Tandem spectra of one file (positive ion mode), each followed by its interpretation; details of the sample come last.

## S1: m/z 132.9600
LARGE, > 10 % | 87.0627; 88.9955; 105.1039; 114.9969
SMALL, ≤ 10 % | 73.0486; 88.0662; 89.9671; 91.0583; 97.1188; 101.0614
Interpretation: Likely inorganic or metal-containing ion. A better scan would help confirm this. Eluted at 7.0 min.

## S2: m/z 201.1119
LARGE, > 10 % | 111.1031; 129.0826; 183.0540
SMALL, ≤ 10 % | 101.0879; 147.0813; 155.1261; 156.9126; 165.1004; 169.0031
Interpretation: Ion formula probably C10H17O4+. A better scan would help confirm this. Much of the strong signal is not assigned to this ion. Eluted at 7.0 min.

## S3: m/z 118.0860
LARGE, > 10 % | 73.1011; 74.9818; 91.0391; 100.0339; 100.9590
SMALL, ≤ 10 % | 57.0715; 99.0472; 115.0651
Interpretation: Ion formula probably C5H12NO2+. Much of the strong signal is not assigned to this ion. Eluted at 7.0 min.

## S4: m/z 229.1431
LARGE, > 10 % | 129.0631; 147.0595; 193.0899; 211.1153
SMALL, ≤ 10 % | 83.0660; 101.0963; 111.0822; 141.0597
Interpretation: The ion is C12H21O4+. A better scan would help confirm this. Much of the strong signal is not assigned to this ion. Eluted at 7.0 min.

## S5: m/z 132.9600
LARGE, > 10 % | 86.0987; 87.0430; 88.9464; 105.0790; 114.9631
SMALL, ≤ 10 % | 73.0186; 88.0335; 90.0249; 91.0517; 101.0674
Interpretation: Likely inorganic or metal-containing ion. A better scan would help confirm this. Eluted at 7.0 min.

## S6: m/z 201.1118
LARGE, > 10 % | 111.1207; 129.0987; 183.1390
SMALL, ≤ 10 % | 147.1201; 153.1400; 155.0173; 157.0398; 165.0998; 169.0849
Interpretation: Ion formula probably C10H17O4+. A better scan would help confirm this. Much of the strong signal is not assigned to this ion. Eluted at 7.0 min.

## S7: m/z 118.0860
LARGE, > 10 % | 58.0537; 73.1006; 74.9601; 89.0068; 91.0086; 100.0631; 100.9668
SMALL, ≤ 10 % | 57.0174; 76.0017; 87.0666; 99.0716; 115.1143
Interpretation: Ion formula probably C5H12NO2+. Much of the strong signal is not assigned to this ion. Eluted at 7.0 min.

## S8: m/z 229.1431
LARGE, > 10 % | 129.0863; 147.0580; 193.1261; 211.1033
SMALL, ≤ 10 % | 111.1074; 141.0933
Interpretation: Ion formula probably C12H21O4+. A better scan would help confirm this. Much of the strong signal is not assigned to this ion. Eluted at 7.0 min.

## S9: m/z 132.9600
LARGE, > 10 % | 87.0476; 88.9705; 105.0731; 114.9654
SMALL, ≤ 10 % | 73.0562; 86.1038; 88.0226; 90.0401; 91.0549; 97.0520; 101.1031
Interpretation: Likely inorganic or metal-containing ion. A better scan would help confirm this. Eluted at 7.0 min.

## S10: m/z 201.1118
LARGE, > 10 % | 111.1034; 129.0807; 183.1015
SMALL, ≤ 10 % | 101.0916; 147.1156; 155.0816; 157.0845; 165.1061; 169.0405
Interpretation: Ion formula probably C10H17O4+. A better scan would help confirm this. Much of the strong signal is not assigned to this ion. Eluted at 7.0 min.

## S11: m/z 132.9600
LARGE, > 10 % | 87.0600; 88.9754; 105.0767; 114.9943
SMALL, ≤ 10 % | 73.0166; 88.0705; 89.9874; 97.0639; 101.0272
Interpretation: Likely inorganic or metal-containing ion. A better scan would help confirm this. Eluted at 7.0 min.

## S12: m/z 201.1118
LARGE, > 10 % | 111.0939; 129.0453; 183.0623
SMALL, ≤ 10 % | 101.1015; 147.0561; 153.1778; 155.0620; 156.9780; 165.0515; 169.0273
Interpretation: Ion formula probably C10H17O4+. A better scan would help confirm this. Much of the strong signal is not assigned to this ion. Eluted at 7.1 min.

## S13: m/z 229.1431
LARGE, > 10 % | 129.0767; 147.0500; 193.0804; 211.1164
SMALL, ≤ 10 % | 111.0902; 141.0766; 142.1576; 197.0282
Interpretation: The ion is C12H21O4+. A better scan would help confirm this. Much of the strong signal is not assigned to this ion. Eluted at 7.1 min.

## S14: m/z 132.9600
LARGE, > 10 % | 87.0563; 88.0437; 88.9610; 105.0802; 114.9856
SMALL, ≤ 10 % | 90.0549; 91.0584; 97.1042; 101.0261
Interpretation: Likely inorganic or metal-containing ion. A better scan would help confirm this. Eluted at 7.1 min.

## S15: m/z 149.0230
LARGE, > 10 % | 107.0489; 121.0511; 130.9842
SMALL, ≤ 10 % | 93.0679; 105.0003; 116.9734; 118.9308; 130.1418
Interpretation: Ion formula probably C8H5O3+. A better scan would help confirm this. Much of the strong signal is not assigned to this ion. Eluted at 7.1 min.

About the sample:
Organism: Homo sapiens
Acquired on: LTQ Orbitrap Velos (Thermo Scientific)
Material: maternal plasma
Dataset: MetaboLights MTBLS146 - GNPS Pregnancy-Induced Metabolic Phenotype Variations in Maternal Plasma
